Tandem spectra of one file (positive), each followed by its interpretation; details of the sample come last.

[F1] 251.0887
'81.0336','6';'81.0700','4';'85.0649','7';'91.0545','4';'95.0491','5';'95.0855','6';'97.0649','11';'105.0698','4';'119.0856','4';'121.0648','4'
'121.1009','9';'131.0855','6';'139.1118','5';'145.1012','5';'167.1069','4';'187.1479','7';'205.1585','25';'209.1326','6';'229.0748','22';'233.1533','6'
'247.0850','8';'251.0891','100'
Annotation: Ion formula C11H16NaO5+; adduct and structure open. Another ion of the same compound would help confirm this. It comes off at 3.6 min.

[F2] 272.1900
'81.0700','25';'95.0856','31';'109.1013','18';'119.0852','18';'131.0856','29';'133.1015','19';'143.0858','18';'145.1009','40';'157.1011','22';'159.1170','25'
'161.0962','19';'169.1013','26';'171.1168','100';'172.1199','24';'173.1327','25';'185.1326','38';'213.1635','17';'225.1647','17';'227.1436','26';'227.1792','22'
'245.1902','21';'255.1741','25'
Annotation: By mass alone: 109.1013 C8H13+, 95.0856 C7H11+, 81.0700 C6H9+. It comes off at 3.9 min.

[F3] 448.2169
'57.0341','5' "C3H5O+";'71.0494','63' "C4H7O+";'75.0444','2';'83.0494','4' "C5H7O+";'85.0285','100' "C4H5O2+";'86.0318','1';'87.0444','2';'97.0285','3';'107.0494','2';'110.0605','1'
'111.0442','2';'127.0393','5' "C6H7O3+";'129.0545','55' "C6H9O3+";'130.0586','2';'145.0497','4' "C6H9O4+";'146.0815','1';'147.0652','17' "C6H11O4+";'164.0920','7' "C6H14NO4+";'177.0555','2';'180.0866','1'
'255.0859','2';'316.0920','1'
Annotation: [M+NH4]+ of C20H30O10; a weak lead is CC1OC(OC2C(O)C(CO)OC(OCCc3ccccc3)C2O)C(O)C(O)C1O or something close to it. It comes off at 3.1 min.
Chance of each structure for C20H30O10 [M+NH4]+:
  2-Phenylethyl D-rutinoside, CC1OC(OCC2OC(OCCc3ccccc3)C(O)C(O)C2O)C(O)C(O)C1O: 30%
  CC1OC(OC2C(O)C(CO)OC(OCCc3ccccc3)C2O)C(O)C(O)C1O: 5%
  CC1OC(OC2C(OCCc3ccccc3)OC(CO)C(O)C2O)C(O)C(O)C1O: 4%
  not listed: 61%

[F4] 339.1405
'81.0336','4' "C5H5O+";'93.0697','2' "C7H9+";'95.0491','2' "C6H7O+";'97.0646','2' "C6H9O+";'125.0596','2' "C7H9O2+";'137.0601','7' "C8H9O2+";'139.0753','6' "C8H11O2+";'145.0281','10' "C9H5O2+";'151.0753','3' "C9H11O2+";'161.0595','2' "C10H9O2+"
'167.0694','4' "C9H11O3+";'177.0546','48' "C10H9O3+";'247.0748','3';'264.0785','2';'279.1016','6';'299.0569','10';'307.0959','12';'308.1013','2';'311.1267','2';'321.1074','5'
'321.1691','6';'339.1410','100' "C15H24NaO7+ (precursor)"
Annotation: Tentative composition C15H24NaO7+. This spectrum alone may not be enough to confirm it. It comes off at 3.5 min.

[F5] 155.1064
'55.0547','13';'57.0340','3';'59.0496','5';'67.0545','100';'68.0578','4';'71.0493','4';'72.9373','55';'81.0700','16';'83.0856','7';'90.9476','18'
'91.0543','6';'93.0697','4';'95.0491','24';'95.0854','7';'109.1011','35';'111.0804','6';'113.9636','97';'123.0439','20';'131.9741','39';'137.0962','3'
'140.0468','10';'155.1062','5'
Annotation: Ion formula C9H15O2+; adduct and structure open. Possibly formed in the source. Much of the strong signal is not assigned to this ion. It comes off at 3.0 min.

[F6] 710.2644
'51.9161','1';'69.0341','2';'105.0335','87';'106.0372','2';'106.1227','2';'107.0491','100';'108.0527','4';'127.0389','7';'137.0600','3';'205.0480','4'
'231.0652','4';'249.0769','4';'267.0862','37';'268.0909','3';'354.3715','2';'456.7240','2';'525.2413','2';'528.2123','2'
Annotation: By mass alone: 127.0389 C6H7O3+, 107.0491 C7H7O+. It comes off at 3.8 min.

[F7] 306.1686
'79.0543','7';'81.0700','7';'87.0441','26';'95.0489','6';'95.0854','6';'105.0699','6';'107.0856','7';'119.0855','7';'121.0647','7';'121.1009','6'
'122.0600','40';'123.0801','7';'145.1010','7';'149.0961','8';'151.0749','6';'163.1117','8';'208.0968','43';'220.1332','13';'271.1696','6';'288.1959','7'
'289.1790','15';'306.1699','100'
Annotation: By mass alone: 163.1117 C11H15O+, 149.0961 C10H13O+, 145.1010 C11H13+, 123.0801 C8H11O+, 122.0600 C7H8NO+, 121.1009 C9H13+, 121.0647 C8H9O+, 119.0855 C9H11+, 107.0856 C8H11+, 105.0699 C8H9+, 95.0854 C7H11+, 95.0489 C6H7O+, 87.0441 C4H7O2+, 81.0700 C6H9+, 79.0543 C6H7+. Candidate ion formulas, none certain: C17H24NO4+ 0.28. It comes off at 3.4 min.

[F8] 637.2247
'87.9664','6';'107.9287','6';'205.0475','37' "C9H10NaO4+";'232.0706','33' "C11H13NaO4+•";'359.2108','6';'392.1237','30' "C21H21NaO6+•";'395.1088','15' "C20H20NaO7+";'410.1350','60' "C23H22O7+•";'411.1363','8';'430.9995','7'
'493.5283','6';'637.2246','100' "C32H38NaO12+ (precursor)"
Annotation: Tentative composition C32H38NaO12+. It comes off at 3.8 min.
Chance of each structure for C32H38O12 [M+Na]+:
  COc1cc(C2OCC3C(c4cc(OC)c(OC(CO)C(O)c5cc(OC)c(O)c(OC)c5)c(OC)c4)OCC23)ccc1O: 20%
  COc1cc(C2OCC3C(c4cc(OC)c(O)c(OC)c4)OCC23)ccc1OC(CO)C(O)c1cc(OC)c(O)c(OC)c1: 5%
  COc1cc(OC(CO)C(O)c2cc(OC)c(O)c(OC)c2)ccc1C1OCC2C(c3cc(OC)c(O)c(OC)c3)OCC12: 4%
  not listed: 71%

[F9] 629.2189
'52.9291','2';'103.9862','2';'127.8800','2';'137.0596','15' "C8H9O2+";'163.0762','3';'205.0471','100' "C9H10NaO4+";'206.0487','2';'219.0634','20' "C10H12NaO4+";'235.1227','2';'265.0843','2'
'276.1699','2';'346.9302','2';'419.1471','2';'446.5202','2';'595.3644','2';'629.2199','10' "C30H38NaO13+ (precursor)"
Annotation: Likely formula C30H38O13 ([M+Na]+, ion C30H38NaO13+). It comes off at 3.0 min.

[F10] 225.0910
'91.0540','8' "C7H7+";'95.0493','4' "C6H7O+";'103.0542','3' "C8H7+";'107.0491','3' "C7H7O+";'109.0649','3' "C7H9O+";'115.0542','17' "C9H7+";'123.0441','3' "C7H7O2+";'131.0852','3';'137.0598','5' "C8H9O2+";'147.0440','18' "C9H7O2+"
'153.0549','4';'155.0857','9' "C12H11+";'157.1015','3';'165.0551','4';'167.0702','14';'169.1009','13' "C13H13+";'179.0855','8' "C14H11+";'181.0861','3';'183.1168','6';'197.0963','13' "C14H13O+"
'210.0682','3' "C14H10O2+•";'225.0916','100' "C15H13O2+ (precursor)"
Annotation: Likely formula C15H12O2 ([M+H]+, ion C15H13O2+). It comes off at 3.9 min.
Chance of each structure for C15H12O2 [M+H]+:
  3-phenyl-4H-chromen-7-ol, Oc1ccc2c(c1)OC=C(c1ccccc1)C2: 10%
  2-phenyl-2H-chromen-7-ol, Oc1ccc2c(c1)OC(c1ccccc1)C=C2 (in silico): 4%
  not listed: 86%

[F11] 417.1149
'94.8812','3';'107.0490','5' "C7H7O+";'139.8839','2';'151.0388','5' "C8H7O3+";'167.0699','19' "C9H11O3+";'181.0495','12' "C9H9O4+";'220.0347','15' "C9H9NaO5+•";'233.0809','16' "C13H13O4+";'410.8241','3';'417.1132','100' "C19H22NaO9+ (precursor)"
Annotation: Likely formula C19H22O9 ([M+Na]+, ion C19H22NaO9+). This scan alone may not settle the call. It comes off at 3.0 min.
Chance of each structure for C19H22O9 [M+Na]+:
  COc1cc(C(O)C(CO)Oc2c(OC)cc(C(=O)O)cc2OC)ccc1O: 25%
  not listed: 75%

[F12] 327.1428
'91.0540','6' "C7H7+";'93.0699','7' "C7H9+";'107.0855','32' "C8H11+";'119.0493','6' "C8H7O+";'137.0596','28' "C8H9O2+";'149.0959','7' "C10H13O+";'161.0598','14' "C10H9O2+";'167.1064','63' "C10H15O2+";'203.0706','15';'217.1224','5' "C14H17O2+"
'235.1323','15' "C14H19O3+";'239.0884','15';'245.1172','9' "C15H17O3+";'249.0918','8';'263.1273','100' "C15H19O4+";'267.1006','9';'277.0847','8';'291.1942','6';'295.0954','9';'297.1119','6'
'299.0910','5';'309.1106','7'
Annotation: Tentative composition C16H23O7+. It comes off at 3.2 min.

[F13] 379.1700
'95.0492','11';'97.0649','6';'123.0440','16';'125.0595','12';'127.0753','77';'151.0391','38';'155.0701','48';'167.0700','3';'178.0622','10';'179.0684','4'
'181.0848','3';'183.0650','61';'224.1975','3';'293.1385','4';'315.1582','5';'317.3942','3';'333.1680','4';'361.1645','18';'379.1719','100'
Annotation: By mass alone: 155.0701 C8H11O3+, 127.0753 C7H11O2+, 125.0595 C7H9O2+, 123.0440 C7H7O2+, 97.0649 C6H9O+, 95.0492 C6H7O+. It comes off at 3.1 min.

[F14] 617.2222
'70.9356','5';'132.1076','5';'137.0594','28' "C8H9O2+";'140.0681','5';'151.0390','43' "C8H7O3+";'153.0544','27' "C8H9O3+";'167.0703','12' "C9H11O3+";'179.0693','7' "C10H11O3+";'203.0706','9' "C12H11O3+";'253.0861','8' "C16H13O3+"
'281.0770','7';'313.1051','21';'323.0891','9';'327.1205','6';'336.0301','6';'341.1021','44' "C19H17O6+";'343.1161','22';'355.1176','10' "C20H19O6+";'373.1275','100' "C20H21O7+";'374.1343','9'
'394.1103','6';'549.7498','6'
Annotation: Tentative composition C31H37O13+. It comes off at 3.3 min.

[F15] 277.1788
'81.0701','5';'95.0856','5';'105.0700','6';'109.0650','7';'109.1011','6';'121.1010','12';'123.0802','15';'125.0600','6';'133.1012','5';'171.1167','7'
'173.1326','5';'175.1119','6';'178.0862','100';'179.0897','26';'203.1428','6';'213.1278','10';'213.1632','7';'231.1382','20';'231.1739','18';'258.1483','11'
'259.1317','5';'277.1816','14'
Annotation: Tentative composition C17H25O3+. It comes off at 3.5 min.

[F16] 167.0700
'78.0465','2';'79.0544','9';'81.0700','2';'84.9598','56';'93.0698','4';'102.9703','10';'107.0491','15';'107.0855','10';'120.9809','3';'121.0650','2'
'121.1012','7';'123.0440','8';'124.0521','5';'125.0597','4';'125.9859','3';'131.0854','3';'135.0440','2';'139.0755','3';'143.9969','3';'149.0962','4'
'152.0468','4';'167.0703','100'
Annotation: Ion formula C9H11O3+; adduct and structure open. It comes off at 3.9 min.

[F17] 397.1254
'83.0854','14' "C6H11+";'93.0701','18' "C7H9+";'95.0853','20' "C7H11+";'99.0439','12' "C5H7O2+";'107.9670','12';'110.0855','12';'121.1012','16' "C9H13+";'137.0596','84' "C8H9O2+";'139.0745','14' "C8H11O2+";'151.0750','14' "C9H11O2+"
'175.0755','16' "C11H11O2+";'179.0683','14' "C8H12NaO3+";'189.0904','15' "C12H13O2+";'209.0807','17' "C11H13O4+";'211.0936','18' "C9H16NaO4+";'213.0912','20' "C14H13O2+";'243.1019','16' "C15H15O3+";'273.1137','42';'299.1653','16';'307.0947','13' "C17H16NaO4+"
'379.1717','62';'397.1265','100' "C20H22NaO7+ (precursor)"
Annotation: Likely formula C20H22O7 ([M+Na]+, ion C20H22NaO7+). It comes off at 3.8 min.
Chance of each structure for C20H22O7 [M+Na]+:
  Nortrachelogenin, COc1cc(CC2COC(=O)C2(O)Cc2ccc(O)c(OC)c2)ccc1O: 19%
  not listed: 81%

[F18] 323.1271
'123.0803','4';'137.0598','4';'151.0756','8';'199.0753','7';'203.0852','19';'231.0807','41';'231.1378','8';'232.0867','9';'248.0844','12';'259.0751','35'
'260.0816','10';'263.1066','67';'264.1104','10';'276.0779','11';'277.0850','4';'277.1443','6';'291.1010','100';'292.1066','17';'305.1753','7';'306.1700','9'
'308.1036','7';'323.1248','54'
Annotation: Precursor loses CH4O to 291.1010, C2H4O2 to 263.1066. Candidate ion formulas, none certain: C20H19O4+ 0.88. The first would be C20H18O4 as [M+H]+. Assuming C20H19O4+: peaks explained: 291.1010 C19H15O3+, 263.1066 C18H15O2+, 259.0751 C18H11O2+, 231.0807 C17H11O+, 203.0852 C16H11+, 199.0753 C13H11O2+, 151.0756 C9H11O2+. It comes off at 3.1 min.

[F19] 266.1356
'67.0546','5' "C5H7+";'69.0338','4' "C4H5O+";'81.0701','11' "C6H9+";'91.0543','6' "C7H7+";'93.0702','10' "C7H9+";'95.0856','5' "C7H11+";'97.0646','5' "C6H9O+";'99.0802','5' "C6H11O+";'105.0333','31' "C7H5O+";'105.0699','6' "C8H9+"
'107.0857','13' "C8H11+";'109.0650','5' "C7H9O+";'119.0857','5' "C9H11+";'123.0803','6' "C8H11O+";'145.1016','5' "C11H13+";'149.0961','7' "C10H13O+";'159.1172','7';'177.1265','5' "C12H17O+";'195.0994','21' "C9H16NaO3+";'219.1381','22'
'247.1699','5';'266.1360','100' "C12H21NNaO4+ (precursor)"
Annotation: Tentative composition C12H21NNaO4+. Another ion of the same compound would help confirm this. It comes off at 3.7 min.

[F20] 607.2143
'212.8734','4';'215.0682','15' "C11H12NaO3+";'216.0753','4';'217.0465','8' "C10H10NaO4+";'232.0705','100' "C11H13NaO4+•";'233.0746','13';'272.0808','3';'286.0721','3';'290.7980','4';'348.1605','4'
'397.1258','4' "C20H22NaO7+";'607.2145','38' "C31H36NaO11+ (precursor)"
Annotation: Likely formula C31H36O11 ([M+Na]+, ion C31H36NaO11+). This scan alone may not settle the call. It comes off at 3.6 min.
Chance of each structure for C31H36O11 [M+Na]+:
  buddlenol B, COc1cc(C(O)C(CO)Oc2c(OC)cc(C3Oc4c(OC)cc(C=CCO)cc4C3CO)cc2OC)ccc1O: 30%
  not listed: 70%

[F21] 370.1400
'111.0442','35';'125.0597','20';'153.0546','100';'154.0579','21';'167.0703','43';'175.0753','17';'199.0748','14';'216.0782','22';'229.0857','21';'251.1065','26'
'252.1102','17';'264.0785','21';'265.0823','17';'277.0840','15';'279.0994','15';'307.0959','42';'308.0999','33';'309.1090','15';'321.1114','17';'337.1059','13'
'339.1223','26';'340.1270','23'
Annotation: Candidate ion formulas, none certain: C16H21FN3O6+ 0.74; C19H20N3O5+ 0.13. The first would be C16H20FN3O6 as [M+H]+. Assuming C16H21FN3O6+: fragment formulas: 309.1090 C14H17N2O6+, 279.0994 C10H16FN2O6+, 264.0785 C12H11FN3O3+, 229.0857 C14H13O3+, 216.0782 C8H11FN3O3+, 199.0748 C13H11O2+, 175.0753 C11H11O2+, 167.0703 C9H11O3+, 153.0546 C8H9O3+, 125.0597 C7H9O2+. It comes off at 3.8 min.

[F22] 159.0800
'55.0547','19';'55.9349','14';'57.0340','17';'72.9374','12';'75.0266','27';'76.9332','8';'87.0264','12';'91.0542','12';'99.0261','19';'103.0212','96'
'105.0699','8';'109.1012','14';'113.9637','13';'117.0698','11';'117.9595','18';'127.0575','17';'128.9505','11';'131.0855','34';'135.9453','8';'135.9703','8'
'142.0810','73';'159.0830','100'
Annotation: Precursor loses CO to 131.0855, C2H2O to 117.0698. By mass alone: 131.0855 C10H11+, 117.0698 C9H9+, 109.1012 C8H13+, 105.0699 C8H9+, 91.0542 C7H7+, 57.0340 C3H5O+, 55.0547 C4H7+. It comes off at 3.1 min.

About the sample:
Mass spectrometer: Q Exactive
Preparation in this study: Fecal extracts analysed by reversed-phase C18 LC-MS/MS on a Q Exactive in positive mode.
Run type: medium control
Data set: ONR Primary - Rat - fecal
MassIVE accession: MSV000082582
